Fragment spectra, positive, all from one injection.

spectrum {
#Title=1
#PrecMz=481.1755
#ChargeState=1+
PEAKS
(481.1756,999) [C21H29N4O7S+ (precursor)];
(156.0770,615) [C6H10N3O2+];
(278.1390,407) [C15H20NO4+];
(216.1385,324) [C14H18NO+];
(134.0600,317) [C8H8NO+];
(323.0812,224) [C13H15N4O4S+];
(150.0550,191) [C8H8NO2+];
(104.0495,137) [C7H6N+];
(244.0953,133);
(218.1541,130) [C14H20NO+];
(218.0237,120);
(99.0807,115) [C6H11O+];
(162.1278,108) [C11H16N+];
(123.0418,105) [C5H5N3O+•];
(326.1057,103) [C15H20NO5S+];
(236.0337,102);
(198.1281,86) [C14H16N+];
(106.0654,78) [C7H8N+];
(257.1033,75) [C13H13N4O2+];
(367.0708,72) [C14H15N4O6S+];
(174.1281,65) [C12H16N+];
(255.0878,57) [C13H11N4O2+];
(146.0603,52) [C9H8NO+];
(71.0859,52) [C5H11+];
(232.1334,51) [C14H18NO2+];
(321.0657,49) [C13H13N4O4S+];
(120.0812,46) [C8H10N+];
(120.0442,43) [C7H6NO+];
(95.0858,41) [C7H11+];
(259.1195,41) [C13H15N4O2+];
(81.0700,40) [C6H9+];
(125.0964,35) [C8H13O+];
(121.1010,35) [C9H13+];
(168.0115,35) [C7H6NO2S+];
(234.1492,32) [C14H20NO2+];
(97.1013,31) [C7H13+]
}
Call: Likely formula C21H28N4O7S ([M+H]+, ion C21H29N4O7S+). Confidence 0.78. Retention time: 264 s.

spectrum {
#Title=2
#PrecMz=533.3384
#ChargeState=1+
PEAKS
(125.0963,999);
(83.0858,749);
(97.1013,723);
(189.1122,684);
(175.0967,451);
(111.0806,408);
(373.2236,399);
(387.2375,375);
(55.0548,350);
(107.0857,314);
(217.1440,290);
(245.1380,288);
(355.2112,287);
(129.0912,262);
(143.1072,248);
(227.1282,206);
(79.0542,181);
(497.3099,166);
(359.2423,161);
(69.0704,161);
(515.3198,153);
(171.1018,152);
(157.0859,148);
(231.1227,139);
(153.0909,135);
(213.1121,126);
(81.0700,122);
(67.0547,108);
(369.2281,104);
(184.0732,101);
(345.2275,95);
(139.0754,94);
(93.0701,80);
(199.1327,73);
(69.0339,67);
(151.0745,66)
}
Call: Fragments with one fitting formula: 171.1018 C9H15O3+, 157.0859 C8H13O3+, 143.1072 C8H15O2+, 129.0912 C7H13O2+, 125.0963 C8H13O+, 111.0806 C7H11O+, 107.0857 C8H11+, 97.1013 C7H13+, 93.0701 C7H9+, 83.0858 C6H11+, 81.0700 C6H9+, 79.0542 C6H7+, 69.0704 C5H9+, 69.0339 C4H5O+, 67.0547 C5H7+, 55.0548 C4H7+. No formula scored well. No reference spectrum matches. Retention time: 264 s.

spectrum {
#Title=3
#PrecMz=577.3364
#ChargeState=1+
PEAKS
(577.3326,999) [C30H50NaO9+ (precursor)];
(361.1981,415) [C19H30NaO5+];
(461.2508,257) [C24H38NaO7+];
(435.2339,235) [C22H36NaO7+];
(363.2134,232) [C19H32NaO5+];
(59.0497,218) [C3H7O+];
(193.1201,186) [C10H18NaO2+];
(377.1948,158);
(125.0961,155) [C8H13O+];
(123.0420,134) [C5H8NaO2+];
(375.2165,119) [C22H31O5+];
(191.1045,118) [C10H16NaO2+];
(519.2902,110);
(403.2108,110) [C21H32NaO6+];
(319.1525,106) [C16H24NaO5+];
(95.0494,106) [C6H7O+];
(419.2417,105);
(133.1019,93) [C10H13+];
(351.1789,90) [C17H28NaO6+];
(107.0851,89) [C8H11+];
(261.1485,88) [C16H21O3+];
(335.1805,86);
(83.0495,86) [C5H7O+];
(149.0965,84) [C10H13O+];
(277.1404,82) [C14H22NaO4+];
(79.0545,78) [C6H7+];
(109.0652,75) [C7H9O+];
(367.8880,75);
(417.2235,71) [C22H34NaO6+];
(305.1709,70);
(163.0734,69) [C8H12NaO2+];
(146.0365,63) [C9H6O2+•];
(74.9423,61);
(60.8954,57);
(60.9839,54);
(52.9784,51)
}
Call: Likely formula C30H50O9 ([M+Na]+, ion C30H50NaO9+). Confidence 0.85. Retention time: 265 s.

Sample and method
Organism or sample type: Homo sapiens
Acquired on: Q Exactive
Sample: extract: methanol-water (4:1); treatment: bacteriophage therapy with antibiotics; method: C18 reverse phase, positive ESI, Q Exactive; time: day 23; material: saliva swab; clinical group: Staphylococcus aureus device infection
Project: Bacteriophage
